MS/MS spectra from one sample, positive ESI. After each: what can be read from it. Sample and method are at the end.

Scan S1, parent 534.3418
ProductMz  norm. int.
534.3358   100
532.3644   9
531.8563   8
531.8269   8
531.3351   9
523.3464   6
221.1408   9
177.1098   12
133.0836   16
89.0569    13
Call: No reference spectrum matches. No formula scored well. tR 6.0 min.

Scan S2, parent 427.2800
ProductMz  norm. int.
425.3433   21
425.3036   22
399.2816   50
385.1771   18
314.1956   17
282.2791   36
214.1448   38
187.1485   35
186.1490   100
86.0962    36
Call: Best ion formula, uncertain: C22H39N2O6+. Likely class: Peptidomimetics. tR 5.8 min.
Chance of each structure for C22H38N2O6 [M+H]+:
- Angolide, CCC(C)C1N=C(O)C(C(C)C)OC(=O)C(C(C)CC)N=C(O)C(C(C)C)OC1=O (0.24)
- CC(C)CC1NC(=O)C(C(C)C)OC(=O)C(C(C)C)OC(=O)C(CC(C)C)NC1=O (in silico) (0.04)
- none of these (0.72)
Peak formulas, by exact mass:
- 314.1956 C16H28NO5+
- 282.2791 C18H36NO+
- 187.1485 C14H19+
- 186.1490 C10H20NO2+
- 86.0962 C5H12N+

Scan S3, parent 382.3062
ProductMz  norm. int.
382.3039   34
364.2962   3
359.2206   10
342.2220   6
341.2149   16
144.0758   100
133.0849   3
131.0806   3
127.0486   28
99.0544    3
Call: Best ion formula, uncertain: C21H40N3O3+. This scan alone may not settle the call. tR 6.0 min.
Peak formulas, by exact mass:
- 382.3039 C21H40N3O3+ precursor
- 144.0758 C5H10N3O2+

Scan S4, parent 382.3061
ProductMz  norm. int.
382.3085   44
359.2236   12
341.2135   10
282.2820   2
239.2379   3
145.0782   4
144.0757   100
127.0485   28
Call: Best ion formula, uncertain: C21H40N3O3+. This scan alone may not settle the call. tR 6.0 min.
Peak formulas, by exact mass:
- 382.3085 C21H40N3O3+ precursor
- 144.0757 C5H10N3O2+

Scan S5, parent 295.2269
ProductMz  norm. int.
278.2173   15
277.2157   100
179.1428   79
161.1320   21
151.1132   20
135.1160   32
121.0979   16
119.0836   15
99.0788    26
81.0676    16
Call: Tentatively the lipid FA 18:3;O (C18H30O3, [M+H]+). This scan alone may not settle the call. tR 5.9 min.
Peak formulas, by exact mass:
- 277.2157 C18H29O2+ (H2O lost)
- 179.1428 C12H19O+
- 161.1320 C12H17+
- 135.1160 C10H15+

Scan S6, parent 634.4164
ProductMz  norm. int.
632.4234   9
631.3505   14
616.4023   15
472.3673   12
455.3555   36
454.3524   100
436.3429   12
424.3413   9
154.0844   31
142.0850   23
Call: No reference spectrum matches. No formula scored well. Losses from the precursor: C6H12O6 to 454.3524. tR 5.8 min.

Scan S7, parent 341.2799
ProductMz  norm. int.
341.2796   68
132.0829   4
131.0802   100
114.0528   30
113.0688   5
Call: Composition C19H37N2O3+; not identified further. This scan alone may not settle the call. tR 6.0 min.

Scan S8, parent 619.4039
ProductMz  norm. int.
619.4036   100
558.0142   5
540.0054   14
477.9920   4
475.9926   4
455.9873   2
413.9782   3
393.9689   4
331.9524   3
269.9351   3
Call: Best ion formula, uncertain: C30H60NaO11+. tR 6.1 min.

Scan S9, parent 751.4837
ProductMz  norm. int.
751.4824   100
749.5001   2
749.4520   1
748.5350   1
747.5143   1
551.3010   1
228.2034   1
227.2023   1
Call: Best ion formula, uncertain: C36H72NaO14+. tR 6.1 min.

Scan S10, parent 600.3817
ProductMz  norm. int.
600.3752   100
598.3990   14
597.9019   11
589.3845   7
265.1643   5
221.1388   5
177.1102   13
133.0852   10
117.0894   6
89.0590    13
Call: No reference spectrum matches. No formula scored well. Low-mass fragments fit 89.0590 C4H9O2+. Often a marker: 89.0590 (polyethylene glycol unit); isomers are possible. tR 6.0 min.

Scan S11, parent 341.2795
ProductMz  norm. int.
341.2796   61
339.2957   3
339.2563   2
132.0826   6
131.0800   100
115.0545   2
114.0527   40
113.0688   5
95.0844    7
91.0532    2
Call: Composition C19H37N2O3+; not identified further. This scan alone may not settle the call. tR 6.0 min.

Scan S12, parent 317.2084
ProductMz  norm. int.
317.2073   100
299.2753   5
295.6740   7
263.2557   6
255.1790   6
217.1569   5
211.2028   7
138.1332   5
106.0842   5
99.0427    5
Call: Best ion formula, uncertain: C18H30NaO3+. This scan alone may not settle the call. tR 5.9 min.

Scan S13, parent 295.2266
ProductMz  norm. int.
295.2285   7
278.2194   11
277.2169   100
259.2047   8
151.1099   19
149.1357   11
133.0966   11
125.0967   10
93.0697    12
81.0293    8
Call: Composition C18H31O3+; not identified further. tR 6.0 min.
Peak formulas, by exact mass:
- 295.2285 C18H31O3+ precursor
- 277.2169 C18H29O2+ (H2O lost)
- 259.2047 C18H27O+ (2 H2O lost)
- 125.0967 C8H13O+
- 93.0697 C7H9+

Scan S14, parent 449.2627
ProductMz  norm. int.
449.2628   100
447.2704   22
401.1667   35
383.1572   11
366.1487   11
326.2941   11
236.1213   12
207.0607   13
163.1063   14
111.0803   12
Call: Best ion formula, uncertain: C22H38N2NaO6+. This ion alone may not settle the call. tR 5.8 min.

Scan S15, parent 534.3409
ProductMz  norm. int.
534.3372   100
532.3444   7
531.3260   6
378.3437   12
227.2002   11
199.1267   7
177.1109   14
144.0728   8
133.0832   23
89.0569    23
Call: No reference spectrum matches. No formula scored well. tR 6.0 min.
